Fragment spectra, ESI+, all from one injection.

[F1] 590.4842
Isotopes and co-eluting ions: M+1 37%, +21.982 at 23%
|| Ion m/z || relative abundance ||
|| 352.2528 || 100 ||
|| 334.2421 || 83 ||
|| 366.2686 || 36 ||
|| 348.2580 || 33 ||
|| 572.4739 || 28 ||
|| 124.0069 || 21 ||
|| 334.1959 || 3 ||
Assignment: C33H68NO5S+; most likely C33H67NO5S as [M+H]+. No structure assigned. Elutes at 7.6 min. Collision energy 25.

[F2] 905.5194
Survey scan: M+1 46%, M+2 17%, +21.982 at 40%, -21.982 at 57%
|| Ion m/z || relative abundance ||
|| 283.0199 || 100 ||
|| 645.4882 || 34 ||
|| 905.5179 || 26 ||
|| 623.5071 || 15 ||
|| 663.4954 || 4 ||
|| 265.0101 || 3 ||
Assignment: The ion is C47H79NaO13P+. Elutes at 7.6 min. Collision energy 25.

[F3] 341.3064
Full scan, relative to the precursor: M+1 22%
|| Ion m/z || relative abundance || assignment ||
|| 299.2587 || 100 ||  ||
|| 97.1021 || 48 || C7H13+ ||
|| 341.3079 || 47 || C21H41O3+ precursor ||
|| 263.2360 || 44 ||  ||
|| 95.0865 || 42 || C7H11+ ||
|| 109.1021 || 37 || C8H13+ ||
|| 245.2284 || 34 || C18H29+ loss of C3H12O3 ||
|| 83.0865 || 30 || C6H11+ ||
|| 81.0709 || 27 || C6H9+ ||
|| 111.1179 || 21 || C8H15+ ||
|| 281.2491 || 21 || C18H33O2+ loss of C3H8O ||
|| 90.9778 || 19 ||  ||
|| 123.1179 || 19 || C9H15+ ||
|| 125.1332 || 19 || C9H17+ ||
|| 137.1336 || 18 || C10H17+ ||
|| 80.9489 || 14 ||  ||
|| 175.1486 || 14 || C13H19+ loss of C8H22O3 ||
|| 141.1283 || 13 || C9H17O+ ||
|| 135.1175 || 13 || C10H15+ ||
|| 163.1491 || 13 || C12H19+ loss of C9H22O3 ||
|| 155.1434 || 13 || C10H19O+ loss of C11H22O2 ||
|| 133.1018 || 13 || C10H13+ ||
|| 204.9580 || 13 ||  ||
|| 91.0585 || 12 ||  ||
|| 151.1123 || 12 || C10H15O+ loss of C11H26O2 ||
|| 305.2486 || 12 ||  ||
|| 164.9206 || 11 ||  ||
|| 253.2541 || 11 || C17H33O+ loss of C4H8O2 ||
Assignment: C21H41O3+; most likely C21H40O3 as [M+H]+. No structure assigned. Confidence 0.82. Elutes at 7.6 min. Collision energy 25.

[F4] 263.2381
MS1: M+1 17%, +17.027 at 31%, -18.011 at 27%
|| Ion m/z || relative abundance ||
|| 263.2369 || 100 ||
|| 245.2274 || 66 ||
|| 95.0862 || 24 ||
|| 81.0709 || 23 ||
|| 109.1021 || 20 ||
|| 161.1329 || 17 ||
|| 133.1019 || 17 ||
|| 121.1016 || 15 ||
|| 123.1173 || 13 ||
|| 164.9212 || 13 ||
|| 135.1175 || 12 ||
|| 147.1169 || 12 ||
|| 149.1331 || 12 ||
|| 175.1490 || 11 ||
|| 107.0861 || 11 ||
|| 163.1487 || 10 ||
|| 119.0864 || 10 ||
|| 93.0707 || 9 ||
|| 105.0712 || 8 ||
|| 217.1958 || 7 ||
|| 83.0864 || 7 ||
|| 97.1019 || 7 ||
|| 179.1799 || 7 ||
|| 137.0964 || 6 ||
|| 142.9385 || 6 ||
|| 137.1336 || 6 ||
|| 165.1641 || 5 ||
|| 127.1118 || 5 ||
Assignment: Losses from the precursor: H2O to 245.2274, C2H6O to 217.1958. Ranked ion formulas (unconfirmed): C18H31O+ (score 0.94, explains 62%). Assuming C18H31O+: fragment formulas: 245.2274 C18H29+, 179.1799 C13H23+, 175.1490 C13H19+, 163.1487 C12H19+, 161.1329 C12H17+, 149.1331 C11H17+, 137.1336 C10H17+, 137.0964 C9H13O+, 135.1175 C10H15+, 133.1019 C10H13+, 123.1173 C9H15+, 121.1016 C9H13+, 119.0864 C9H11+, 109.1021 C8H13+, 107.0861 C8H11+, 105.0712 C8H9+, 97.1019 C7H13+, 95.0862 C7H11+, 93.0707 C7H9+, 83.0864 C6H11+, 81.0709 C6H9+. Elutes at 7.6 min. Collision energy 25.

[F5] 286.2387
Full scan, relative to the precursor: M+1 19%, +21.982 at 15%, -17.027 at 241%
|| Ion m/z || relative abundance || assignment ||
|| 251.2014 || 100 ||  ||
|| 269.2124 || 58 || C16H29O3+ loss of NH3 ||
|| 223.2066 || 26 || C15H27O+ loss of CH5NO2 ||
|| 155.1438 || 16 || C10H19O+ loss of C6H13NO2 ||
|| 233.1924 || 15 || C16H25O+ loss of 2 H2O + NH3 ||
|| 95.0864 || 14 || C7H11+ loss of C9H21NO3 ||
|| 205.1962 || 14 || C15H25+ loss of CH7NO3 ||
|| 141.1279 || 14 || C9H17O+ loss of C7H15NO2 ||
|| 90.9773 || 12 ||  ||
|| 81.0710 || 12 || C6H9+ ||
|| 268.1999 || 12 ||  ||
|| 226.1827 || 9 || C13H24NO2+ loss of C3H8O ||
|| 81.0319 || 8 ||  ||
|| 213.8307 || 7 ||  ||
Assignment: C16H32NO3+; most likely C16H28O3 as [M+NH4]+. No structure assigned. Confidence 0.85. Elutes at 7.7 min. Collision energy 25.

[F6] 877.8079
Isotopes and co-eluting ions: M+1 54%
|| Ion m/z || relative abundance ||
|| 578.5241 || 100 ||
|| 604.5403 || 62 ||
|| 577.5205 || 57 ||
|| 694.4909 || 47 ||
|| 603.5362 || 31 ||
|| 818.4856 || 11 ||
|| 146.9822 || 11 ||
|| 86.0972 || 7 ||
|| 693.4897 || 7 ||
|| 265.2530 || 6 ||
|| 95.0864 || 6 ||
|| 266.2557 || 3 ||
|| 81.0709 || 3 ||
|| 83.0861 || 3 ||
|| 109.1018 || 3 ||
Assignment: The ion is C55H106NO6+. The selected precursor is its M+1 isotope peak. Elutes at 7.7 min. Collision energy 25.

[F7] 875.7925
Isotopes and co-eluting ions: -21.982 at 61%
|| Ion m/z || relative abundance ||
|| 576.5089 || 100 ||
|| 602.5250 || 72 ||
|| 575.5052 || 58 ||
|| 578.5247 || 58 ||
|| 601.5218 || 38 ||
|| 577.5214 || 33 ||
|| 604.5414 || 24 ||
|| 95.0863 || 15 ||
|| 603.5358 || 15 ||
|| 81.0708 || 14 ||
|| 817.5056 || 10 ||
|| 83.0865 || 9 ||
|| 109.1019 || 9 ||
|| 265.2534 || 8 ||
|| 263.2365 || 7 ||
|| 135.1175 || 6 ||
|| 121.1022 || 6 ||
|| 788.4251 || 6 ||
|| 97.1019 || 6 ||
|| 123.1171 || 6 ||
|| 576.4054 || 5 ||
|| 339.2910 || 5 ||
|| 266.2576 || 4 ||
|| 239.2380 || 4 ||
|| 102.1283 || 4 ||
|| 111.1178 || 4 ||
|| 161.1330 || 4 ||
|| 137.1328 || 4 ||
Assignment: The ion is C55H104NO6+. The selected precursor is its M+1 isotope peak. Elutes at 7.7 min. Collision energy 25.

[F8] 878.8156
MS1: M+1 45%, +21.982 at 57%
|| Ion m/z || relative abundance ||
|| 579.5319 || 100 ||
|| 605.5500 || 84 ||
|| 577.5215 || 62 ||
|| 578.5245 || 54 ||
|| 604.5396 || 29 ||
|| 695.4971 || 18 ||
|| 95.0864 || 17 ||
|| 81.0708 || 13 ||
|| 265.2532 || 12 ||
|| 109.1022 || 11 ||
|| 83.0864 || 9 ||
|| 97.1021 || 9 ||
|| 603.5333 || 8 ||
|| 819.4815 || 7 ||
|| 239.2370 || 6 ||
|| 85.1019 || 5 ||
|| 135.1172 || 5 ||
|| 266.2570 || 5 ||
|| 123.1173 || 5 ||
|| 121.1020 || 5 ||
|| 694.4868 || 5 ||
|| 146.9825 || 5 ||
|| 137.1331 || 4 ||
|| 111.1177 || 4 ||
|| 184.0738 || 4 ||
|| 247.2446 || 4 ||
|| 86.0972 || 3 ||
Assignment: By mass alone: 109.1022 C8H13+, 97.1021 C7H13+, 95.0864 C7H11+, 85.1019 C6H13+, 83.0864 C6H11+, 81.0708 C6H9+. Elutes at 7.7 min. Collision energy 25.

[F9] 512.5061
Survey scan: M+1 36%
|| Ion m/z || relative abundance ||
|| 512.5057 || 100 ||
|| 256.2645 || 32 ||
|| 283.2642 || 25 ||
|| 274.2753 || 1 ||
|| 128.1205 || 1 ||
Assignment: The ion is C32H66NO3+. Elutes at 7.7 min. Collision energy 25.

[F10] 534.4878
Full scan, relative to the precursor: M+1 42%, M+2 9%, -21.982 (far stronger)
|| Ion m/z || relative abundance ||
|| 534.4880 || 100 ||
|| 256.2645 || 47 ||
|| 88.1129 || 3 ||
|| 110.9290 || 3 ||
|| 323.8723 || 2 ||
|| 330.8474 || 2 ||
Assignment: Best ion formula, uncertain: C32H65NNaO3+. This ion alone may not settle the call. Elutes at 7.8 min. Collision energy 25.

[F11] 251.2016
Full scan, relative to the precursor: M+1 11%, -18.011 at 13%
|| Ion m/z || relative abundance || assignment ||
|| 98.9850 || 100 ||  ||
|| 251.2018 || 80 || C16H27O2+ precursor ||
|| 95.0864 || 30 || C7H11+ loss of C9H16O2 ||
|| 121.1017 || 28 || C9H13+ loss of C7H14O2 ||
|| 233.1915 || 24 || C16H25O+ loss of H2O ||
|| 109.1022 || 23 || C8H13+ loss of C8H14O2 ||
|| 215.1811 || 22 || C16H23+ loss of 2 H2O ||
|| 81.0710 || 21 || C6H9+ loss of C10H18O2 ||
|| 135.1179 || 17 || C10H15+ loss of C6H12O2 ||
|| 123.1180 || 17 || C9H15+ loss of C7H12O2 ||
|| 93.0710 || 16 || C7H9+ loss of C9H18O2 ||
|| 107.0867 || 16 || C8H11+ loss of C8H16O2 ||
|| 191.1814 || 14 || C14H23+ loss of C2H4O2 ||
|| 149.1335 || 14 || C11H17+ loss of C5H10O2 ||
|| 135.0813 || 12 || C9H11O+ loss of C7H16O ||
|| 191.1065 || 12 ||  ||
|| 133.1022 || 11 || C10H13+ loss of C6H14O2 ||
|| 119.0863 || 11 || C9H11+ loss of C7H16O2 ||
|| 241.9883 || 11 ||  ||
|| 149.0970 || 10 || C10H13O+ loss of C6H14O ||
|| 131.0867 || 9 || C10H11+ loss of C6H16O2 ||
|| 145.1030 || 9 ||  ||
|| 79.0551 || 9 || C6H7+ loss of C10H20O2 ||
|| 233.1550 || 9 ||  ||
|| 97.1022 || 8 || C7H13+ loss of C9H14O2 ||
|| 83.0863 || 8 || C6H11+ loss of C10H16O2 ||
|| 125.0607 || 7 || C7H9O2+ loss of C9H18 ||
|| 113.0971 || 7 || C7H13O+ loss of C9H14O ||
Assignment: The ion is C16H27O2+. Confidence 1.00. Elutes at 7.8 min. Collision energy 25.

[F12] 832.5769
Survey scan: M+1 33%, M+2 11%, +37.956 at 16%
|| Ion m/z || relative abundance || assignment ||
|| 184.0741 || 100 || C5H15NO4P+ ||
|| 185.0776 || 18 ||  ||
|| 207.9990 || 15 ||  ||
|| 647.4951 || 7 || C39H67O7+ loss of C5H16NO4P ||
|| 186.0788 || 7 ||  ||
|| 86.0972 || 5 || C5H12N+ ||
Assignment: Best ion formula, uncertain: C44H83NO11P+. Class: Glycerophospholipids. Confidence 0.72. Elutes at 7.8 min. Collision energy 25.
Candidates for C44H82NO11P [M+H]+, with the chance of each: p-isopgf2-pc, CCCCCCCCCCCCCCCC(=O)OCC(COP(=O)([O-])OCC[N+](C)(C)C)OC(=O)CCCC=CCC1C(O)CC(O)C1C=CC(O)CCCCC (10%) | CCCCCCCCCCCCCCCC(=O)OC(COC(=O)CCCCCCC1C(O)CC(=O)C1C=CC(O)CCCCC)COP(=O)([O-])OCC[N+](C)(C)C (3%) | something else (87%)

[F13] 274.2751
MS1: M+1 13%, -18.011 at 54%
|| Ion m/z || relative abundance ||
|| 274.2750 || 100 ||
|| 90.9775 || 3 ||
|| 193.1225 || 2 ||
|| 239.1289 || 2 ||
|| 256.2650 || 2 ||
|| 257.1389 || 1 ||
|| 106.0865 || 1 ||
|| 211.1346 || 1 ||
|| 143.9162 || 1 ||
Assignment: Best ion formula, uncertain: C16H36NO2+. Elutes at 7.8 min. Collision energy 25.

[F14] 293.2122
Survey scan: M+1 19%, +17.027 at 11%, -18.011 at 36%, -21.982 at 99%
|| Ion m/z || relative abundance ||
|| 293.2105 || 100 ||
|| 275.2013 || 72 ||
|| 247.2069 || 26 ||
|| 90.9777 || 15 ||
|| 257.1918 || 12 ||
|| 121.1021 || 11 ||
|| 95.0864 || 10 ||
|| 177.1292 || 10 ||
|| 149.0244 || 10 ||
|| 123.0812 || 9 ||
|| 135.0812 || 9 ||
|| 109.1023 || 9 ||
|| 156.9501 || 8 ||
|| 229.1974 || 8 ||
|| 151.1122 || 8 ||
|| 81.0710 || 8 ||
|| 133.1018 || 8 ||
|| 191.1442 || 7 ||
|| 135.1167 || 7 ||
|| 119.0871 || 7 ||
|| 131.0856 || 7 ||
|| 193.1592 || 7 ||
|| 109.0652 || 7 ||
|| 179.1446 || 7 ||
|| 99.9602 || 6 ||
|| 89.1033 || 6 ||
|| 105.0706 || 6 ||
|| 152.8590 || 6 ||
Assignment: Losses from the precursor: 2 H2O to 257.1918, CH2O2 to 247.2069, CH2O2 + H2O to 229.1974. By mass alone: 135.0812 C9H11O+, 133.1018 C10H13+, 123.0812 C8H11O+, 121.1021 C9H13+, 119.0871 C9H11+, 109.1023 C8H13+, 105.0706 C8H9+, 95.0864 C7H11+, 81.0710 C6H9+. Elutes at 7.8 min. Collision energy 25.

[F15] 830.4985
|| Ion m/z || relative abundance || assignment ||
|| 184.0739 || 100 ||  ||
|| 86.0973 || 5 || C5H12N+ ||
Assignment: Best ion formula, uncertain: C44H74NNaO10P+. This ion alone may not settle the call. Confidence 0.74. The spectrum may be mixed. Elutes at 7.9 min. Collision energy 25.

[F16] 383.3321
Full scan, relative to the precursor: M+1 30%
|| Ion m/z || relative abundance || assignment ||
|| 383.3318 || 100 || C27H43O+ precursor ||
|| 81.0706 || 4 || C6H9+ ||
|| 247.2414 || 2 ||  ||
|| 109.1021 || 2 || C8H13+ ||
|| 95.0862 || 2 || C7H11+ ||
|| 365.3214 || 1 ||  ||
|| 163.1482 || 1 ||  ||
|| 90.9773 || 1 ||  ||
|| 257.1931 || 1 || C18H25O+ loss of C9H18 ||
|| 205.0929 || 1 ||  ||
|| 175.1123 || 1 || C12H15O+ ||
|| 359.3314 || 1 ||  ||
|| 123.1175 || 1 || C9H15+ ||
|| 168.0139 || 1 ||  ||
|| 197.0089 || 1 ||  ||
Assignment: The ion is C27H43O+. A better scan would help confirm this. Confidence 0.95. Elutes at 7.9 min. Collision energy 25.
Candidates, with the chance of each: 3,5-cholestadien-7-one, CC(C)CCCC(C)C1CCC2C3C(=O)C=C4C=CCCC4(C)C3CCC12C as [M+H]+ (25%) | CC(C)CCCC(C)C1CCC2C3C(C=O)=C4C=CCCC4(C)C3CCC12C as [M+H]+ (8%) | 7-Oxocholesterol, CC(C)CCCC(C)C1CCC2C3C(=O)C=C4CC(O)CCC4(C)C3CCC12C as [M+H-H2O]+ (7%) | something else (60%)

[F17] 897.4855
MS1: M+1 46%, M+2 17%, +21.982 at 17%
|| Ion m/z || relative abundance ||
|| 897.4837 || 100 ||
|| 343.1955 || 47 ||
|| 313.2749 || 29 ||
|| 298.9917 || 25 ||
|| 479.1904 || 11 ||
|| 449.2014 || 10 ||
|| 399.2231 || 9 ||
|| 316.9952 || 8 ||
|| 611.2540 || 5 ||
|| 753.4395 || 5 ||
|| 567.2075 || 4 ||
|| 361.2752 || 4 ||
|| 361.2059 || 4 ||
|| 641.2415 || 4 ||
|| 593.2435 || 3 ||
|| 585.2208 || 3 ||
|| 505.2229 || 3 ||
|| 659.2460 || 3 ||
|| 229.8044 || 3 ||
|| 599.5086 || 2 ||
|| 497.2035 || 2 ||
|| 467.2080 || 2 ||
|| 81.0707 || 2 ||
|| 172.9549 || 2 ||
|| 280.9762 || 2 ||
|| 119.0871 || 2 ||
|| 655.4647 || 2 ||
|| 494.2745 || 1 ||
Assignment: Best ion formula, uncertain: C50H76KNaO8P+. This ion alone may not settle the call. Elutes at 7.9 min. Collision energy 25.

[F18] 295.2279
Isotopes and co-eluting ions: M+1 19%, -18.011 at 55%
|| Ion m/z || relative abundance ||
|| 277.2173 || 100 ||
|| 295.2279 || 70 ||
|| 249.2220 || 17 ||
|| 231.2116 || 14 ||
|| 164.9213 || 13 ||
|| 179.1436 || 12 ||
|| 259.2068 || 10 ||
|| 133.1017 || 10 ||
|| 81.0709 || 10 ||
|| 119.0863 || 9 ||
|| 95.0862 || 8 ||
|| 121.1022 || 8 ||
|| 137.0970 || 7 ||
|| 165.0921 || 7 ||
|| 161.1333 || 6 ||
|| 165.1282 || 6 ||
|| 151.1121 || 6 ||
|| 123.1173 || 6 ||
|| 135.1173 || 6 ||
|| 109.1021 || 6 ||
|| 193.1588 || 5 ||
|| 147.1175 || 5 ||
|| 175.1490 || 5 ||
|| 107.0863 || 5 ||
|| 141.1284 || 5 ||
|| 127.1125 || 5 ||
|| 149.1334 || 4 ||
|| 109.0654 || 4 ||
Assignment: C18H31O3+; most likely C18H30O3 as [M+H]+. No structure assigned. Elutes at 7.9 min. Collision energy 25.

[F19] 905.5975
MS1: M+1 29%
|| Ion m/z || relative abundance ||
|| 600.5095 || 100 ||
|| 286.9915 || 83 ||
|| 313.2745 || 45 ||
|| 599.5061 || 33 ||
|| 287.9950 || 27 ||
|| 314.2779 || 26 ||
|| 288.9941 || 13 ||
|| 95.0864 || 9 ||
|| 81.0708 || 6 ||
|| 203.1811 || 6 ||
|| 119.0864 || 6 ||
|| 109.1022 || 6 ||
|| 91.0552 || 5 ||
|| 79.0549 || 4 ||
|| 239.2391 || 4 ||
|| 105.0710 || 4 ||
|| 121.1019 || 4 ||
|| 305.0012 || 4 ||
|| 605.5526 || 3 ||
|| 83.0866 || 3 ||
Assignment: Probably PI 38:4, C47H83O13P, as [M+NH4]+. The selected precursor is its M+1 isotope peak. Confidence 0.87. Elutes at 7.9 min. Collision energy 25.

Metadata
Organism or sample type: Mus musculus
Acquired on: Thermo Q Exactive Plus Orbitrap
Time: 16 weeks
Material: liver
Genotype: wild type
Treatment: high-fat diet
Method: positive mode, reversed phase C18
This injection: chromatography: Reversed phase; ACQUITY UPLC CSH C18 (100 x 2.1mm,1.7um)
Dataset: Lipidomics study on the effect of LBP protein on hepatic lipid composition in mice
